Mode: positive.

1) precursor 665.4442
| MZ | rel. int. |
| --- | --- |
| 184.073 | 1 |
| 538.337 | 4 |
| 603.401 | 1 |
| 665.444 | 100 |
Tentative composition C32H66NaO12+. Another ion of the same compound would help confirm this. RT = 498 s

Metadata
Source given for the study: environmental samples
MS platform: LTQ Orbitrap Elite
Latitude and longitude as deposited: 32.58 N, 117.13 W
Setting: surf zone
Site: Imperial Beach
Method: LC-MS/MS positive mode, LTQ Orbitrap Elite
Material: seawater or river water
Extract: PPL solid-phase extraction
Project: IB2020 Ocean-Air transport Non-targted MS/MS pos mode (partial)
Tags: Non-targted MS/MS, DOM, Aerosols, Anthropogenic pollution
